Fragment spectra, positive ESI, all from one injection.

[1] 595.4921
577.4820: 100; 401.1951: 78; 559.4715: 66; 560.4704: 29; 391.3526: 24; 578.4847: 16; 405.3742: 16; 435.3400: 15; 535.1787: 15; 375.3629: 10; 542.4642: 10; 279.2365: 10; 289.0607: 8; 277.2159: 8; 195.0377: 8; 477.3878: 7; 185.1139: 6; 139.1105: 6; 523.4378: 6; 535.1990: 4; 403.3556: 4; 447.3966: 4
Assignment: Likely formula C36H66O6 ([M+H]+, ion C36H67O6+). This scan alone may not settle the call. (p = 0.81). It comes off at 2.4 min.
Peaks:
- 277.2159 C18H29O2+
- 375.3629 C26H47O+
- 405.3742 C27H49O2+
- 523.4378 C32H59O5+ (C4H8O lost)
- 559.4715 C36H63O4+ (2 H2O lost)
- 577.4820 C36H65O5+ (H2O lost)
Candidates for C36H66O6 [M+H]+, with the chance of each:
- 0.04 CCCCCCC(O)CC=CCCCCCCC(C(=O)O)C(=CCC(O)CCCCCC)CCCCCCCC(=O)O
- 0.03 CCCCCCC(O)CC=CCCCCCCC(C(=O)O)C(=CCCCCCCCCO)CCCCCCCC(=O)O
- 0.93 not listed

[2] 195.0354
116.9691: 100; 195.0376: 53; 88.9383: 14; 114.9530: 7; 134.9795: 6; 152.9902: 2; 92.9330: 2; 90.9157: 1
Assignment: Reads as inorganic or metal-containing ion. (p = 0.80). It comes off at 2.1 min.

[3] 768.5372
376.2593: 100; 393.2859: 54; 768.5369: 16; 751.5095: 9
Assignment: Tentative composition C42H70N7O6+. Another ion of the same compound would help confirm this. (p = 0.72). It comes off at 0.8 min.
Peaks:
- 376.2593 C21H34N3O3+
- 393.2859 C21H37N4O3+
- 751.5095 C42H67N6O6+ (NH3 lost)
- 768.5369 precursor

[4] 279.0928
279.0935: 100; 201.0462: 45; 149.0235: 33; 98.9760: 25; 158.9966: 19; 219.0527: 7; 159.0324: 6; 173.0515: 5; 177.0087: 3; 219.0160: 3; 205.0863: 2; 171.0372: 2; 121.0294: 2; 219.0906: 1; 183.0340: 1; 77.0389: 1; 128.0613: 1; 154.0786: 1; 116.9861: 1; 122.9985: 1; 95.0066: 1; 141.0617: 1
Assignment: Triphenylphosphine oxide, O=P(c1ccccc1)(c1ccccc1)c1ccccc1 or a close isomer (C18H15OP, [M+H]+). It comes off at 3.8 min.

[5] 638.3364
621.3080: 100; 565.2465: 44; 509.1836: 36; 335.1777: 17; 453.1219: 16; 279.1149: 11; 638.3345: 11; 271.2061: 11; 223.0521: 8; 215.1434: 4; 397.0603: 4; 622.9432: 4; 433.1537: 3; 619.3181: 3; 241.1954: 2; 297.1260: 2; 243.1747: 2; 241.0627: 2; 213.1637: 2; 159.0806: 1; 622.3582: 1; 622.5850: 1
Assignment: Tentative composition C33H54NO7P2+. (p = 0.59). It comes off at 4.8 min.
Peaks:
- 215.1434 C15H19O+
- 223.0521 C11H12O3P+
- 271.2061 C19H27O+
- 279.1149 C15H20O3P+
- 397.0603 C17H19O7P2+
- 453.1219 C21H27O7P2+
- 509.1836 C25H35O7P2+
- 565.2465 C29H43O7P2+ (C4H11N lost)
- 621.3080 C33H51O7P2+ (NH3 lost)
- 638.3345 precursor
Candidates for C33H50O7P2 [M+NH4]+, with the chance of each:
- 0.39 CC(C)(C)c1ccc(OP2OCC3(CO2)COP(=O)(Oc2ccc(C(C)(C)C)cc2C(C)(C)C)OC3)c(C(C)(C)C)c1
- 0.61 not listed

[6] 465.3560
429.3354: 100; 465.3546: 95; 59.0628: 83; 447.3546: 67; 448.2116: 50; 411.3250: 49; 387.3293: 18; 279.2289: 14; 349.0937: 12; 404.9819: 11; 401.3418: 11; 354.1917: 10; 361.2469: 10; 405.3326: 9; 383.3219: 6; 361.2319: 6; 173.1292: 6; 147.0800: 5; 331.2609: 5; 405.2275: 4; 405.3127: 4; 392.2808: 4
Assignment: Likely formula C28H48O5 ([M+H]+, ion C28H49O5+). It comes off at 1.0 min.

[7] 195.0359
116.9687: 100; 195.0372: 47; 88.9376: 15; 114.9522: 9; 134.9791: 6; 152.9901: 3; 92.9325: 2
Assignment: Reads as inorganic or metal-containing ion. (p = 0.80). It comes off at 3.3 min.

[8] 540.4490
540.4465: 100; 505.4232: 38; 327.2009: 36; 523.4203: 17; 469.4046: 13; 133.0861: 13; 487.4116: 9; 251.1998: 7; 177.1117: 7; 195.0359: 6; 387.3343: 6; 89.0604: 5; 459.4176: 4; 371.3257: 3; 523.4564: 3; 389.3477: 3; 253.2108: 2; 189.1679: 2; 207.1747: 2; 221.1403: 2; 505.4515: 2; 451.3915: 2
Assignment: Tentative composition C28H62NO8+. This scan alone may not settle the call. (p = 0.71). It comes off at 3.2 min.
Peaks:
- 207.1747 C14H23O+
- 251.1998 C16H27O2+
- 327.2009 C14H31O8+
- 523.4203 C28H59O8+ (NH3 lost)
- 540.4465 precursor
Candidates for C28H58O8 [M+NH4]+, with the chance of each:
- 0.25 CCCCCCCCCCCCCCOCCOCCOCCOCCOCCOCCOCCO
- 0.75 not listed

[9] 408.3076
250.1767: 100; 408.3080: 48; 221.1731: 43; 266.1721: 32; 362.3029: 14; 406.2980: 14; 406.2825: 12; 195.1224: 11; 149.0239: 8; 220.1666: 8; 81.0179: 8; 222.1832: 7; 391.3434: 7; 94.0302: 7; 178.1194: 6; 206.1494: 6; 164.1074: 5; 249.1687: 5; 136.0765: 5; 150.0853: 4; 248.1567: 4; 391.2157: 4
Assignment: Tentative composition C24H42NO4+. This scan alone may not settle the call. Some main peaks are unassigned, so the spectrum may be mixed. It comes off at 3.1 min.

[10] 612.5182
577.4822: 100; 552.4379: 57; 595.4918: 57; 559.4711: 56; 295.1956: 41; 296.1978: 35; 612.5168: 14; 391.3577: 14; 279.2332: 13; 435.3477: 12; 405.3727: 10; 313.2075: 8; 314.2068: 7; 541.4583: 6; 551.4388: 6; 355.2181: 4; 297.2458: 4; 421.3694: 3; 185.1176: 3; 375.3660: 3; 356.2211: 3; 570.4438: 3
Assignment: Likely formula C36H66O6 ([M+NH4]+, ion C36H70NO6+). (p = 0.78). It comes off at 2.3 min.
Peaks:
- 279.2332 C18H31O2+
- 296.1978 C17H28O4+•
- 391.3577 C26H47O2+
- 405.3727 C27H49O2+
- 552.4379 C33H60O6+•
- 559.4711 C36H63O4+ (2 H2O + NH3 lost)
- 577.4822 C36H65O5+ (H2O + NH3 lost)
- 595.4918 C36H67O6+ (NH3 lost)
- 612.5168 precursor

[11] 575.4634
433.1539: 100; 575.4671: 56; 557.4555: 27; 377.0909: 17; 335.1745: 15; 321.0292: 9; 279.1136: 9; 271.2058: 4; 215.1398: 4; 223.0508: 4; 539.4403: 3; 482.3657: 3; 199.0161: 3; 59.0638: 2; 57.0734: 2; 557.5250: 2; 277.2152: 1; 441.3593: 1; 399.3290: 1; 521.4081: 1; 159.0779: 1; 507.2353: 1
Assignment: Tentative composition C36H63O5+. This scan alone may not settle the call. Some main peaks are unassigned, so the spectrum may be mixed. It comes off at 3.1 min.

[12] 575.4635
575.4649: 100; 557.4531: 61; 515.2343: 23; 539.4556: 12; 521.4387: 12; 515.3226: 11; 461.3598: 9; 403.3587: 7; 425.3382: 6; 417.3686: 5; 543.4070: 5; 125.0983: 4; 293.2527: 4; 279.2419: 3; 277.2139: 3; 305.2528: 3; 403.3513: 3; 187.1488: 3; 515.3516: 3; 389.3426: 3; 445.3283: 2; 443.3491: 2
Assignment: Tentative composition C36H63O5+. This scan alone may not settle the call. It comes off at 2.7 min.

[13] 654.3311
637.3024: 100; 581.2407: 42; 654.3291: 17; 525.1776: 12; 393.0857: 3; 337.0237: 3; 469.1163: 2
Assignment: Tentatively CC(C)(C)c1ccc(OP2(=O)OCC3(CO2)COP(=O)(Oc2ccc(C(C)(C)C)cc2C(C)(C)C)OC3)c(C(C)(C)C)c1 (C33H50O8P2, [M+NH4]+). (p = 0.63). It comes off at 2.9 min.
Peaks:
- 525.1776 C25H35O8P2+
- 581.2407 C29H43O8P2+ (C4H11N lost)
- 637.3024 C33H51O8P2+ (NH3 lost)
- 654.3291 precursor
Candidates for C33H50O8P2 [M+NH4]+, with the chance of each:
- 0.63 CC(C)(C)c1ccc(OP2(=O)OCC3(CO2)COP(=O)(Oc2ccc(C(C)(C)C)cc2C(C)(C)C)OC3)c(C(C)(C)C)c1
- 0.37 not listed

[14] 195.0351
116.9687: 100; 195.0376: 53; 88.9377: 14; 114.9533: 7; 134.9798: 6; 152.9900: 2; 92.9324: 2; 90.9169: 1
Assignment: Reads as inorganic or metal-containing ion. (p = 0.80). It comes off at 1.0 min.

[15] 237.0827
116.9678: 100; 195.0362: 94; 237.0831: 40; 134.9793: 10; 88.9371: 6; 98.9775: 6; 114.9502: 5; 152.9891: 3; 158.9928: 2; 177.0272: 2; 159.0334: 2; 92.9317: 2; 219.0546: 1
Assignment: Probably not a sample metabolite as such: calcium adduct ion, CaC8H21O3S+. (p = 0.93). It comes off at 4.0 min.

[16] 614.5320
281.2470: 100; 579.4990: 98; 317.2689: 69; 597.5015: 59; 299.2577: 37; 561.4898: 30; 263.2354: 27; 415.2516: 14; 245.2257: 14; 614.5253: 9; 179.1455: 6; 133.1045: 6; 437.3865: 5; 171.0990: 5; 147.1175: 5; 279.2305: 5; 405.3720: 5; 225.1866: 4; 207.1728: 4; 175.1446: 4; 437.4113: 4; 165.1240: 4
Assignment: Likely formula C36H68O6 ([M+NH4]+, ion C36H72NO6+). (p = 0.89). It comes off at 3.2 min.
Peaks:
- 147.1175 C11H15+
- 225.1866 C14H25O2+
- 245.2257 C18H29+
- 279.2305 C18H31O2+
- 281.2470 C18H33O2+
- 299.2577 C18H35O3+
- 317.2689 C18H37O4+
- 561.4898 C36H65O4+ (2 H2O + NH3 lost)
- 579.4990 C36H67O5+ (H2O + NH3 lost)

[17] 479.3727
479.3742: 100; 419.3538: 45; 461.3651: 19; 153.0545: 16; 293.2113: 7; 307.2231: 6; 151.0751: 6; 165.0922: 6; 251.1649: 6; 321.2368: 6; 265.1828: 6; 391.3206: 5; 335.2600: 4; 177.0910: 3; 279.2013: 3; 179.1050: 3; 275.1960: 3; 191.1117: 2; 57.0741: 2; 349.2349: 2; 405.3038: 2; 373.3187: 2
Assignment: Likely formula C29H50O5 ([M+H]+, ion C29H51O5+). (p = 0.82). It comes off at 4.3 min.
Peaks:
- 151.0751 C9H11O2+
- 153.0545 C8H9O3+
- 165.0922 C10H13O2+
- 177.0910 C11H13O2+
- 251.1649 C15H23O3+
- 293.2113 C18H29O3+
- 335.2600 C21H35O3+
- 391.3206 C25H43O3+ (C4H8O2 lost)
- 419.3538 C27H47O3+ (C2H4O2 lost)
- 461.3651 C29H49O4+ (H2O lost)
- 479.3742 precursor

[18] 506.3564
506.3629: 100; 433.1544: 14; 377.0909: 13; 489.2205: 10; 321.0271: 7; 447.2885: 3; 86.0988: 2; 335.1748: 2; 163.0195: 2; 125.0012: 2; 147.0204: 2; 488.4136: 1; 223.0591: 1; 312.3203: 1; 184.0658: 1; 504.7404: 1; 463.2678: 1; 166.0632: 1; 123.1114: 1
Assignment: Tentative composition C26H53NO6P+. It comes off at 2.5 min.

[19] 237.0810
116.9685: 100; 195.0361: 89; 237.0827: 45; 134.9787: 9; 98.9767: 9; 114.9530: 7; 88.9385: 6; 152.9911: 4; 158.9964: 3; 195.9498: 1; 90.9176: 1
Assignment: Probably not a sample metabolite as such: calcium adduct ion, CaC8H21O3S+. (p = 0.93). It comes off at 2.1 min.

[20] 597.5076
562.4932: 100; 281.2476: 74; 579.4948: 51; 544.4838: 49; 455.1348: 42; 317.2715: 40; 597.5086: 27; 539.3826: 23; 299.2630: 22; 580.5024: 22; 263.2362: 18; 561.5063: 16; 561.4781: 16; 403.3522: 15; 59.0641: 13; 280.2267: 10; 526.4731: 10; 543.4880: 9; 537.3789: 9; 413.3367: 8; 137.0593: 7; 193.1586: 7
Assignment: Tentative composition C36H69O6+. It comes off at 3.0 min.

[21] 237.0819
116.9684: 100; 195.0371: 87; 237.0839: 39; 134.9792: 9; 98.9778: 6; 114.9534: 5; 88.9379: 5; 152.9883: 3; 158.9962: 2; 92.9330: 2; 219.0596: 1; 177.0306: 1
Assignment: Probably not a sample metabolite as such: calcium adduct ion, CaC8H21O3S+. (p = 0.93). It comes off at 3.0 min.

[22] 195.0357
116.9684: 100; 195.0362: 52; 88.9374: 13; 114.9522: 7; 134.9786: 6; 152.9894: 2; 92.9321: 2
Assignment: Reads as inorganic or metal-containing ion. (p = 0.80). It comes off at 3.6 min.

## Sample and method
Organism or sample type: Homo sapiens
Run details: clinical group: bipolar disorder (type I); method: positive mode QTOF; material: fasted plasma
Data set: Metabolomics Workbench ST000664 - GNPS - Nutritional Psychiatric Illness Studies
